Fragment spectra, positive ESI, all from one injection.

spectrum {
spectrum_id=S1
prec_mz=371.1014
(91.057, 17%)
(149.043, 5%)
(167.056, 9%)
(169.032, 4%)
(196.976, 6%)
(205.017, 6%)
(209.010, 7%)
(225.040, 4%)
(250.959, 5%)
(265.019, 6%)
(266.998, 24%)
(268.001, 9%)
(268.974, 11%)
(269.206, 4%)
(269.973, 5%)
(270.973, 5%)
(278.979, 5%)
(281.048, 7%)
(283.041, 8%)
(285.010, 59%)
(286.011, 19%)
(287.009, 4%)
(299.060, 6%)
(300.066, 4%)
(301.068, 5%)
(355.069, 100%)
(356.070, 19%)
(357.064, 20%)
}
Reads as siloxane background ion. Estimated probability 0.95. Retention time: 6.7 min.

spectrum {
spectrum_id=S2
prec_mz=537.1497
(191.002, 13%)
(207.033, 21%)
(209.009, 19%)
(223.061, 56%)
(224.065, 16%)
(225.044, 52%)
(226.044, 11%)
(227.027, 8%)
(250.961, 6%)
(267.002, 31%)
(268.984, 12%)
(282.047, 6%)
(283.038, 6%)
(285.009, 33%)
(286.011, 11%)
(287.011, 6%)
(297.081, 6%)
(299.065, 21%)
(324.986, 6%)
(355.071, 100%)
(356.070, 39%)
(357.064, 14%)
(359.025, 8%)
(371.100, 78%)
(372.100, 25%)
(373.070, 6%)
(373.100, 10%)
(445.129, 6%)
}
Reads as siloxane background ion. Estimated probability 0.95. Retention time: 6.7 min.

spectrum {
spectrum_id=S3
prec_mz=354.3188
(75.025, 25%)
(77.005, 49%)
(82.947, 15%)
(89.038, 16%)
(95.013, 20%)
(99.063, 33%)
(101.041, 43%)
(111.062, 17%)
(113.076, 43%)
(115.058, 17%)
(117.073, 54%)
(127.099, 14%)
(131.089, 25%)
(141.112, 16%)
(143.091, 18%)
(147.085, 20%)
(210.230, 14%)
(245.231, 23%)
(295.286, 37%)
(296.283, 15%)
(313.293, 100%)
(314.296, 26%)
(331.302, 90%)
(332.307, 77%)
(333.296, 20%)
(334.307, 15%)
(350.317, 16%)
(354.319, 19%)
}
Low-mass fragments fit 95.013 C5H3O2+, 89.038 C7H5+. Retention time: 6.7 min.

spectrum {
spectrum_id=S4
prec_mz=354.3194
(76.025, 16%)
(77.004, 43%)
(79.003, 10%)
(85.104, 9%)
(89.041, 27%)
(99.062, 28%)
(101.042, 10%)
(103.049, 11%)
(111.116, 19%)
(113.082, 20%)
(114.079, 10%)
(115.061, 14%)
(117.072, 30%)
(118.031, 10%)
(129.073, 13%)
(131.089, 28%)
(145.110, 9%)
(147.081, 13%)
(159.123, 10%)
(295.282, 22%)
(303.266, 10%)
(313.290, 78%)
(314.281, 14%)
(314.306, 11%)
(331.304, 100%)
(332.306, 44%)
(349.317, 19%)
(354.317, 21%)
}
Low-mass fragments fit 159.123 C6H15N4O+, 111.116 C8H15+, 103.049 C3H7N2O2+. Retention time: 6.8 min.

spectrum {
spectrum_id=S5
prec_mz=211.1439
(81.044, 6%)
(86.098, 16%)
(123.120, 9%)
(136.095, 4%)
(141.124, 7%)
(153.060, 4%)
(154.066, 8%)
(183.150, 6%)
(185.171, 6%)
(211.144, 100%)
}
Ion C11H19N2O2+, likely [M+H]+ of C11H18N2O2; structure open. Retention time: 6.8 min.

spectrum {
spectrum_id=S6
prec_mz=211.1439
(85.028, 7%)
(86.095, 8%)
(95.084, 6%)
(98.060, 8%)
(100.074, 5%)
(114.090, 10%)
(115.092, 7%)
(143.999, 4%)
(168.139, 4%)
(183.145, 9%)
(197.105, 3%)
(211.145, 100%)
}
The ion is C11H19N2O2+. A better scan would help confirm this. Retention time: 6.9 min.

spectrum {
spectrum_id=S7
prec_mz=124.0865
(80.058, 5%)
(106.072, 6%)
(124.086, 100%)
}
The ion is C6H10N3+. A better scan would help confirm this. Retention time: 6.9 min.

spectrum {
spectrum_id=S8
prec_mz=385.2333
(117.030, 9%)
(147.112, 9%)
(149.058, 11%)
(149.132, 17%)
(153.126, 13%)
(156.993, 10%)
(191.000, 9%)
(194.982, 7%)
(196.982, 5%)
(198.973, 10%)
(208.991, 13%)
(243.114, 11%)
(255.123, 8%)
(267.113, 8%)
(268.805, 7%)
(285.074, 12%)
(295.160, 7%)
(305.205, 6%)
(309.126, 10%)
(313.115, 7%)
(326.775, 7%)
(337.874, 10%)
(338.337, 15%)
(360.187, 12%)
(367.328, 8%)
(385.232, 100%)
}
Best ion formula, uncertain: C22H34NaO4+. A better scan would help confirm this. Retention time: 7.0 min.

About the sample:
Mass spectrometer: maXis
Study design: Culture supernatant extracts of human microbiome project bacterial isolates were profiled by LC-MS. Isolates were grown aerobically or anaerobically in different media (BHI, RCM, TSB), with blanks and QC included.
This injection: method: C18 reverse phase, positive ESI, maXis Impact HD; run type: blank
Title: HMP cultures full set
Accession: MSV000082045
